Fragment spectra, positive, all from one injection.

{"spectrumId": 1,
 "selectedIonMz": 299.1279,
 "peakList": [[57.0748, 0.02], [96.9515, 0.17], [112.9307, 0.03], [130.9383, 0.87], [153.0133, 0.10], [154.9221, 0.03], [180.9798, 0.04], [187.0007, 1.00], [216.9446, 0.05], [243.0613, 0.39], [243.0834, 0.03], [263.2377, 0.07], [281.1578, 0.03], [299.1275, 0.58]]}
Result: Ion C12H28O2PS2+, likely [M+H]+ of C12H27O2PS2; structure open. This scan alone may not settle the call. (p = 0.73). tR 1.3 min.
Ranked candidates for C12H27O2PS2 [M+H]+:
1-bis(butylsulfanyl)phosphoryloxybutane, CCCCOP(=O)(SCCCC)SCCCC, p=0.12
CC(C)COP(=O)(SCC(C)C)SCC(C)C, p=0.09
other, p=0.79
Fragment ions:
96.9515 H2O2PS+
130.9383 H4O2PS2+
153.0133 C4H10O2PS+
187.0007 C4H12O2PS2+
299.1275 C12H28O2PS2+ (precursor)

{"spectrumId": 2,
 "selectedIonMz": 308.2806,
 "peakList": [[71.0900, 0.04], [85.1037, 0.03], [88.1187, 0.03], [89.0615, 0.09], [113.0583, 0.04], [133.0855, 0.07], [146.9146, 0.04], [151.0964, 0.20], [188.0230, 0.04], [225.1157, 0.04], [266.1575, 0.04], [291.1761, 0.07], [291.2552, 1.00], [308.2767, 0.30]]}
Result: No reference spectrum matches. No formula scored well. Losses from the precursor: NH3 to 291.2552. tR 1.3 min.

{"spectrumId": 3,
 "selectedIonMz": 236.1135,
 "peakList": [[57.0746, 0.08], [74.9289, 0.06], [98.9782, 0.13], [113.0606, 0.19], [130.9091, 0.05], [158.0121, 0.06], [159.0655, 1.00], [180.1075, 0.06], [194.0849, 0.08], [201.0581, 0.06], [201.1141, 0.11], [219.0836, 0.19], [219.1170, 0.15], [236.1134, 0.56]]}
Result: Likely triacetin, CC(=O)OCC(COC(C)=O)OC(C)=O or a close isomer (C9H14O6, [M+NH4]+). (p = 0.76). tR 1.4 min.
Ranked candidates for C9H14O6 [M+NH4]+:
triacetin, CC(=O)OCC(COC(C)=O)OC(C)=O, p=0.38
other, p=0.62
Fragment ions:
113.0606 C6H9O2+
159.0655 C7H11O4+ (loss of C2H7NO2)
236.1134 C9H18NO6+ (precursor)

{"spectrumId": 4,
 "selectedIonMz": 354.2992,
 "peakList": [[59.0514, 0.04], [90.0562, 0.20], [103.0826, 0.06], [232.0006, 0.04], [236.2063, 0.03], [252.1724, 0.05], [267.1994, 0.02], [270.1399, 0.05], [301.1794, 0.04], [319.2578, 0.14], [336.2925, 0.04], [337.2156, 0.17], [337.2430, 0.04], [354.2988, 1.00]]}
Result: Tentative composition C21H40NO3+. tR 1.4 min.

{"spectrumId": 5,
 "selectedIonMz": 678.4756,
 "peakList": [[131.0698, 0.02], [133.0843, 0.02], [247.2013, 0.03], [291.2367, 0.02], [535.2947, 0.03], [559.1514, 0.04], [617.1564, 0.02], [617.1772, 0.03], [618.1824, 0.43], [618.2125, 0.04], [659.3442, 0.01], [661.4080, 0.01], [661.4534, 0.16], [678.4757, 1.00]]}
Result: Tentative composition C35H68NO11+. tR 1.4 min.

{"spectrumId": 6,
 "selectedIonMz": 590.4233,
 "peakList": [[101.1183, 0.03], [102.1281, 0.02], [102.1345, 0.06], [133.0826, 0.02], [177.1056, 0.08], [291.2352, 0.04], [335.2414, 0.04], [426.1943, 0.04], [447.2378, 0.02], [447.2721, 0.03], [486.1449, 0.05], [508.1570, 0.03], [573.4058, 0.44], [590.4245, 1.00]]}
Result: Tentative composition C31H60NO9+. This scan alone may not settle the call. tR 1.5 min.

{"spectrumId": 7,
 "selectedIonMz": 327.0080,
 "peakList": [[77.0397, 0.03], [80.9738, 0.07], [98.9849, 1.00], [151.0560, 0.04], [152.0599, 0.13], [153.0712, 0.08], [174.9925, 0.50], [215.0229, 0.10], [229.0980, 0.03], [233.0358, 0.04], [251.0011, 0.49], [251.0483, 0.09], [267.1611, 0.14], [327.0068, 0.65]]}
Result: Tentative composition C9H19Cl3O4P+. tR 1.6 min.

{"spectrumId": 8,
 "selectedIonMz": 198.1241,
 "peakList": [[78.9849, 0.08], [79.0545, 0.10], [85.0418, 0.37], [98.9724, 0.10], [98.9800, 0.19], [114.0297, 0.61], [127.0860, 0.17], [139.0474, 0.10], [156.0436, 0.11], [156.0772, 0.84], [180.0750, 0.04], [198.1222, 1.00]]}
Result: Ion C9H16N3O2+, likely [M+H]+ of C9H15N3O2; structure open. This scan alone may not settle the call. (p = 0.71). tR 1.6 min.
Fragment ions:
79.0545 C6H7+
114.0297 C3H4N3O2+ (loss of C6H12)
127.0860 C6H11N2O+ (loss of C3H5NO)
156.0772 C6H10N3O2+ (loss of C3H6)
198.1222 C9H16N3O2+ (precursor)

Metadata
Source: Homo sapiens
Material: plasma
Title: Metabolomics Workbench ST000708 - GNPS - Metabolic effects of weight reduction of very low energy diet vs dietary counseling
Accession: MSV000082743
